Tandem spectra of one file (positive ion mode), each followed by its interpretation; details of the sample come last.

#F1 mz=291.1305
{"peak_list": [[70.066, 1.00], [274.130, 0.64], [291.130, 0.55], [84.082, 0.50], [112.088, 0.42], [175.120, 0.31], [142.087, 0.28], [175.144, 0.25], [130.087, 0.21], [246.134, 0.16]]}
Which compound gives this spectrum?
By mass alone: 142.087 C7H12NO2+, 130.087 C6H12NO2+, 112.088 C5H10N3+, 84.082 C5H10N+. No confident formula. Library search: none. tR 54 s.

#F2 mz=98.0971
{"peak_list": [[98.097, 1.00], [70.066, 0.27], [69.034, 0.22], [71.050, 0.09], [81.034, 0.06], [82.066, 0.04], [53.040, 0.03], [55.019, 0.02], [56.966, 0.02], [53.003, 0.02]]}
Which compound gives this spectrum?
Likely formula C6H11N ([M+H]+, ion C6H12N+). tR 54 s.

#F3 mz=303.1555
{"peak_list": [[303.156, 1.00, "C13H23N2O6+ precursor"], [142.123, 0.40, "C8H16NO+"], [71.050, 0.31, "C4H7O+"], [98.061, 0.31, "C5H8NO+"], [99.045, 0.25, "C5H7O2+"], [116.071, 0.21, "C5H10NO2+"], [154.087, 0.13, "C8H12NO2+"], [188.092, 0.10, "C8H14NO4+"], [235.108, 0.09, "C12H15N2O3+ loss of CH8O3"], [176.071, 0.07, "C10H10NO2+"]]}
Which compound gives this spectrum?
[M+H]+ of C13H22N2O6; probably Mycosporine glutaminol, COC1=C(NC(CO)CCC(N)=O)CC(O)(CO)CC1=O or a near isomer. Estimated probability 0.76. tR 54 s.
Structure candidates for C13H22N2O6 [M+H]+, most likely first: Mycosporine glutaminol, COC1=C(NC(CO)CCC(N)=O)CC(O)(CO)CC1=O, p=0.33; Mycosporine-ornithine, COC1=C(NCCCC(N)C(=O)O)CC(O)(CO)CC1=O, p=0.05; not listed, p=0.62

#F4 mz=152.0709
{"peak_list": [[152.071, 1.00, "C8H10NO2+ precursor"], [134.061, 0.56, "C8H8NO+ loss of H2O"], [71.050, 0.25, "C4H7O+ loss of C4H3NO"], [107.061, 0.17], [108.045, 0.16, "C6H6NO+ loss of C2H4O"], [135.092, 0.13], [125.071, 0.13], [124.076, 0.11, "C7H10NO+ loss of CO"], [130.017, 0.11], [109.077, 0.10]]}
What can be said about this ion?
Likely formula C8H9NO2 ([M+H]+, ion C8H10NO2+). Estimated probability 0.77. tR 54 s.
Structure candidates, most likely first: 2-Amino-3-methylbenzoic acid, Cc1cccc(C(=O)O)c1N as [M+H]+, p=0.11; pyridoxine, Cc1ncc(CO)c(CO)c1O as [M+H-H2O]+, p=0.04; 4-methyl-1,4-dihydropyridine-3,5-dicarbaldehyde, CC1C(C=O)=CNC=C1C=O as [M+H]+, p=0.04; not listed, p=0.81

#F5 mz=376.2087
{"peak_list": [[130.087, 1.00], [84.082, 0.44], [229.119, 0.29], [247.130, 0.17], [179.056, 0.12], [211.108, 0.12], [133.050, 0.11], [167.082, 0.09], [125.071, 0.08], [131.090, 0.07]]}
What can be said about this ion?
By mass alone: 133.050 C5H9O4+, 130.087 C6H12NO2+, 125.071 C6H9N2O+, 84.082 C5H10N+. Ranked ion formulas (unconfirmed): C16H30N3O7+ 0.49. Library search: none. tR 54 s.

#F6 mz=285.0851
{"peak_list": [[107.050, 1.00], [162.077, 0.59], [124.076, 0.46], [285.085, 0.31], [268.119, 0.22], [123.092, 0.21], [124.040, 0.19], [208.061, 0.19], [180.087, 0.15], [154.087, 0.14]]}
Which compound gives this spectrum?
By mass alone: 154.087 C8H12NO2+, 124.076 C7H10NO+, 124.040 C6H6NO2+, 123.092 C7H11N2+, 107.050 C7H7O+. Ranked ion formulas (unconfirmed): C8H18N2O7P+ 0.14. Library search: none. tR 55 s.

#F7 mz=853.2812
{"peak_list": [[187.061, 1.00, "C8H11O5+"], [85.029, 0.45, "C4H5O2+"], [205.071, 0.44, "C8H13O6+"], [127.040, 0.33, "C6H7O3+"], [163.061, 0.31, "C6H11O5+"], [109.029, 0.20, "C6H5O2+"], [145.050, 0.18, "C6H9O4+"], [97.029, 0.14, "C5H5O2+"], [69.034, 0.13, "C4H5O+"], [325.115, 0.11, "C12H21O10+"]]}
Identity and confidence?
Ion formula probably C32H53O26+. Estimated probability 0.79. tR 56 s.

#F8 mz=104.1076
{"peak_list": [[104.108, 1.00, "C5H14NO+ precursor"], [60.082, 0.17, "C3H10N+ loss of C2H4O"], [87.045, 0.05], [58.066, 0.02, "C3H8N+ loss of C2H6O"], [86.061, 0.02], [69.034, 0.01], [62.061, 0.01, "C2H8NO+ loss of C3H6"]]}
Best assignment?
[M]+ of C5H14NO; a weak lead is Choline, C[N+](C)(C)CCO or something close to it. Estimated probability 0.66. tR 57 s.
Structure candidates for C5H14NO [M]+, most likely first: Choline, C[N+](C)(C)CCO, p=0.46; not listed, p=0.54

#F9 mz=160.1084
{"peak_list": [[160.109, 1.00, "C6H14N3O2+ precursor"], [87.045, 0.47, "C4H7O2+ loss of C2H7N3"], [104.071, 0.32, "C4H10NO2+ loss of C2H4N2"], [86.061, 0.27, "C4H8NO+ loss of C2H6N2O"], [114.092, 0.21], [57.046, 0.17, "C2H5N2+"], [142.087, 0.15], [96.082, 0.14], [125.071, 0.13, "C6H9N2O+ loss of H2O + NH3"], [74.072, 0.11]]}
What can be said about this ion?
[M+H]+ of C6H13N3O2; best candidate, uncertain: 4-[(N'-methylcarbamimidoyl)amino]butanoic acid, CN=C(N)NCCCC(=O)O. Estimated probability 0.58. tR 57 s.
Structure candidates for C6H13N3O2 [M+H]+, most likely first: 4-[(N'-methylcarbamimidoyl)amino]butanoic acid, CN=C(N)NCCCC(=O)O, p=0.58; not listed, p=0.42

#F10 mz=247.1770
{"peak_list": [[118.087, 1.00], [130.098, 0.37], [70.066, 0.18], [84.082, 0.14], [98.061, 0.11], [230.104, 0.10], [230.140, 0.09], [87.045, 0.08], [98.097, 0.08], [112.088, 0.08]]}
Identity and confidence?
By mass alone: 130.098 C5H12N3O+, 118.087 C5H12NO2+, 112.088 C5H10N3+, 98.097 C6H12N+, 98.061 C5H8NO+, 84.082 C5H10N+. Ranked ion formulas (unconfirmed): C10H23N4O3+ 0.24. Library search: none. tR 57 s.

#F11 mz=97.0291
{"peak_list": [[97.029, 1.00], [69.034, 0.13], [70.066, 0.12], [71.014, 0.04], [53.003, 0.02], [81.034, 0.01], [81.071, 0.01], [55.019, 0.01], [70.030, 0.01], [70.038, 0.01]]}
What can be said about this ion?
Losses from the precursor: CO to 69.034. By mass alone: 81.034 C5H5O+, 71.014 C3H3O2+. No confident formula. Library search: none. tR 57 s.

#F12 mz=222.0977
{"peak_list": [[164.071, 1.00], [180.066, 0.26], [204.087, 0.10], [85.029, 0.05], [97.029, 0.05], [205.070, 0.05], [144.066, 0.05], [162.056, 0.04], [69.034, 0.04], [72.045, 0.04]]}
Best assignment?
The ion is C8H16NO6+. Much of the strong signal is not assigned to this ion. tR 57 s.

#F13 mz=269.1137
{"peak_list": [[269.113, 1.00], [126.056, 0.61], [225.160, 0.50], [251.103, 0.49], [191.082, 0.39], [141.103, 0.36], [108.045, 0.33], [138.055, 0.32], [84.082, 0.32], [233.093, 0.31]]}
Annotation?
Losses from the precursor: H2O to 251.103, 2 H2O to 233.093. By mass alone: 141.103 C7H13N2O+, 138.055 C7H8NO2+, 126.056 C6H8NO2+, 108.045 C6H6NO+, 84.082 C5H10N+. No confident formula. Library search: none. tR 58 s.

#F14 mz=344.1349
{"peak_list": [[326.125, 1.00, "C15H20NO7+ loss of H2O"], [344.136, 0.29, "C15H22NO8+ precursor"], [136.076, 0.25, "C8H10NO+"], [308.114, 0.25, "C15H18NO6+ loss of 2 H2O"], [148.076, 0.25, "C9H10NO+"], [327.126, 0.24], [123.045, 0.20, "C7H7O2+"], [165.055, 0.19, "C9H9O3+"], [280.119, 0.19, "C14H18NO5+ loss of CH2O2 + H2O"], [70.066, 0.19, "C4H8N+"]]}
Which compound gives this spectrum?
[M+H]+ of C15H21NO8; probably N-Fructosyl tyrosine, O=C(O)C(Cc1ccc(O)cc1)NCC1(O)OC(CO)C(O)C1O or a near isomer. Estimated probability 0.79. tR 58 s.
Structure candidates for C15H21NO8 [M+H]+, most likely first: N-(1-deoxy-fructopyranos-1-yl)-tyrosine betaine, O=C(O)C(Cc1ccc(O)cc1)NCC1(O)OCC(O)C(O)C1O, p=0.18; N-Fructosyl tyrosine, O=C(O)C(Cc1ccc(O)cc1)NCC1(O)OC(CO)C(O)C1O, p=0.17; O=C(O)C(Cc1ccc(O)cc1)NCC(=O)C(O)C(O)C(O)CO, p=0.03; not listed, p=0.62

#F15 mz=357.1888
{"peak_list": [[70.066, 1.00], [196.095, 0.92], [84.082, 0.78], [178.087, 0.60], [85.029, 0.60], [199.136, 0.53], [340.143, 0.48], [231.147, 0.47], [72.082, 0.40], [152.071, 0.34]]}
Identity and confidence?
By mass alone: 85.029 C4H5O2+, 84.082 C5H10N+. No confident formula. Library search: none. tR 58 s.

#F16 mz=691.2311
{"peak_list": [[85.029, 1.00, "C4H5O2+"], [187.061, 0.94, "C8H11O5+"], [205.071, 0.66, "C8H13O6+"], [127.040, 0.62, "C6H7O3+"], [163.061, 0.52, "C6H11O5+"], [109.029, 0.38, "C6H5O2+"], [145.050, 0.34, "C6H9O4+"], [97.029, 0.29, "C5H5O2+"], [69.034, 0.26, "C4H5O+"], [349.114, 0.23]]}
Which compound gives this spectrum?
Ion formula probably C26H43O21+. Estimated probability 0.89. tR 58 s.

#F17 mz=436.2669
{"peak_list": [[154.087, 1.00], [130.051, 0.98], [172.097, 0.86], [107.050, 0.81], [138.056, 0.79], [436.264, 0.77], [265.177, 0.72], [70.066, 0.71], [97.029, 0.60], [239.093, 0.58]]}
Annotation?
By mass alone: 172.097 C8H14NO3+, 154.087 C8H12NO2+, 138.056 C7H8NO2+, 130.051 C5H8NO3+, 107.050 C7H7O+, 97.029 C5H5O2+. No confident formula. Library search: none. tR 59 s.

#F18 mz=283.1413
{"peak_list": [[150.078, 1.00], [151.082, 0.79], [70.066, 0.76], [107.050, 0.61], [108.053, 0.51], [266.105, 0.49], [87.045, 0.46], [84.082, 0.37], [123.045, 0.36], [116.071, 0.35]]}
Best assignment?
By mass alone: 150.078 C6H8N5+, 123.045 C7H7O2+, 116.071 C5H10NO2+, 107.050 C7H7O+, 87.045 C4H7O2+, 84.082 C5H10N+. No confident formula. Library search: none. tR 59 s.

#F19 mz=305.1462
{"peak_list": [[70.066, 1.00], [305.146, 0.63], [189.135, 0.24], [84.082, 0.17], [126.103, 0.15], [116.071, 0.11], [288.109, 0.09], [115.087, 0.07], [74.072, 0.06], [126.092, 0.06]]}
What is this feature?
By mass alone: 126.103 C6H12N3+, 126.092 C7H12NO+, 116.071 C5H10NO2+, 115.087 C5H11N2O+, 84.082 C5H10N+, 74.072 C2H8N3+. No confident formula. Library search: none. tR 59 s.

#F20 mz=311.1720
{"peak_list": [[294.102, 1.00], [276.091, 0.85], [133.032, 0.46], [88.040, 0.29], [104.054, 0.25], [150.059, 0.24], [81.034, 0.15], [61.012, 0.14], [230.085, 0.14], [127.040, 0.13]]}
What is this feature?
Ion formula probably C14H23N4O4+. This scan alone may not settle the call. Much of the strong signal is not assigned to this ion. tR 60 s.

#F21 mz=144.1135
{"peak_list": [[84.082, 1.00, "C5H10N+ loss of CH4N2O"], [70.066, 0.98, "C4H8N+ loss of C2H6N2O"], [144.114, 0.10, "C6H14N3O+ precursor"], [85.085, 0.09], [85.029, 0.08], [71.050, 0.08, "C4H7O+ loss of C2H7N3"], [71.069, 0.07], [98.097, 0.06], [69.034, 0.06, "C4H5O+ loss of C2H9N3"], [57.046, 0.05, "C2H5N2+ loss of C4H9NO"]]}
What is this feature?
Likely formula C6H13N3O ([M+H]+, ion C6H14N3O+). Estimated probability 0.77. tR 60 s.

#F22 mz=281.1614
{"peak_list": [[107.050, 1.00, "C7H7O+"], [175.120, 0.64, "C6H15N4O2+"], [281.162, 0.50, "C13H21N4O3+ precursor"], [150.078, 0.37], [116.071, 0.36, "C5H10NO2+"], [70.066, 0.29, "C4H8N+"], [60.057, 0.22], [158.093, 0.14, "C6H12N3O2+"], [175.143, 0.14], [72.082, 0.11, "C4H10N+"]]}
What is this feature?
Likely formula C13H20N4O3 ([M+H]+, ion C13H21N4O3+). Estimated probability 0.85. tR 60 s.
Structure candidates for C13H20N4O3 [M+H]+, most likely first: NC(N)=NCCCC(NCc1ccccc1O)C(=O)O, p=0.10; not listed, p=0.90

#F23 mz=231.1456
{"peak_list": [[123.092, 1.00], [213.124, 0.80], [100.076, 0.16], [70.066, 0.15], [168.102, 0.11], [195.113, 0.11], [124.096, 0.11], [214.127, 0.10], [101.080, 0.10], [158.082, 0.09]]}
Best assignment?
Ion formula probably C9H19N4O3+. The call may need more than this one scan. tR 60 s.

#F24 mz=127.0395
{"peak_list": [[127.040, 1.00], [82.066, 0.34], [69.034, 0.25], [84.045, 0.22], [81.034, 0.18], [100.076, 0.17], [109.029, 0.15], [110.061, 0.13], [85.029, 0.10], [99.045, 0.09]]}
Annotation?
Losses from the precursor: H2O to 109.029, CO to 99.045, C2H2O to 85.029, CH2O2 to 81.034. By mass alone: 109.029 C6H5O2+, 99.045 C5H7O2+, 85.029 C4H5O2+, 81.034 C5H5O+. No confident formula. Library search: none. tR 60 s.

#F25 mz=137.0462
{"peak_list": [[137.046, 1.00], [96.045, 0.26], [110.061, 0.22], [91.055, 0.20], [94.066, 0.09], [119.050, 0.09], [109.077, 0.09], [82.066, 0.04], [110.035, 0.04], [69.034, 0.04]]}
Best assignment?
Likely formula C5H4N4O ([M+H]+, ion C5H5N4O+). tR 60 s.

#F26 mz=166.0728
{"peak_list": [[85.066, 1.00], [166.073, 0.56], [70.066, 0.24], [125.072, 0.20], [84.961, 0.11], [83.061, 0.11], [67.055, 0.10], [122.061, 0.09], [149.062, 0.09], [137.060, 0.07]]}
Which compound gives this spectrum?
Ion formula probably C6H8N5O+. The call may need more than this one scan. tR 61 s.

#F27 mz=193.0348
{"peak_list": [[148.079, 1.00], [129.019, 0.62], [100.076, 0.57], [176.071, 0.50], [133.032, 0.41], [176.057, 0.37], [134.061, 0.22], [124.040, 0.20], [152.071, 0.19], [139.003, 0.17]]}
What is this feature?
Losses from the precursor: 3 H2O to 139.003, CH2O2 + H2O to 129.019. By mass alone: 129.019 C5H5O4+, 124.040 C6H6NO2+. No confident formula. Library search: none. tR 61 s.

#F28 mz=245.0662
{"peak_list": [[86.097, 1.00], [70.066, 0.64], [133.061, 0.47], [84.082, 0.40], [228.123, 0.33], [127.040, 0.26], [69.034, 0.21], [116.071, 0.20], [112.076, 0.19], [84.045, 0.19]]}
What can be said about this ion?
Losses from the precursor: C6H8O6 to 69.034. By mass alone: 127.040 C6H7O3+, 84.045 C4H6NO+. No confident formula. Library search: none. tR 61 s.

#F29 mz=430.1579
{"peak_list": [[136.062, 1.00, "C5H6N5+"], [430.158, 0.20, "C16H24N5O9+ precursor"], [107.050, 0.15, "C7H7O+"], [137.047, 0.10, "C5H5N4O+"], [85.029, 0.08, "C4H5O2+"], [268.104, 0.07, "C9H18NO8+"], [89.060, 0.05, "C4H9O2+"], [137.066, 0.05], [97.029, 0.04], [127.040, 0.03]]}
What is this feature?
[M+H]+ of C16H23N5O9; a weak lead is Nc1ncnc2c1ncn2C1OC(CO)C(OC2OC(CO)C(O)C(O)C2O)C1O or something close to it. Estimated probability 0.51. tR 62 s.
Structure candidates for C16H23N5O9 [M+H]+, most likely first: Nc1ncnc2c1ncn2C1OC(CO)C(OC2OC(CO)C(O)C(O)C2O)C1O, p=0.24; Nc1ncnc2c1ncn2C1OC(COC2OC(CO)C(O)C(O)C2O)C(O)C1O (in silico), p=0.07; not listed, p=0.69

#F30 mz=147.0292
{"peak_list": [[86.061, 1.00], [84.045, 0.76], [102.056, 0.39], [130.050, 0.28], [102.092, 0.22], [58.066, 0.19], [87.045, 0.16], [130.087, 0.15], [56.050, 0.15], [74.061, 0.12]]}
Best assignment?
By mass alone: 87.045 C4H7O2+, 84.045 C4H6NO+. No confident formula. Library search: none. tR 62 s.

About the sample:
Sample origin: Cyrtopodium glutiniferum
Instrument: Q Exactive Plus
Preparation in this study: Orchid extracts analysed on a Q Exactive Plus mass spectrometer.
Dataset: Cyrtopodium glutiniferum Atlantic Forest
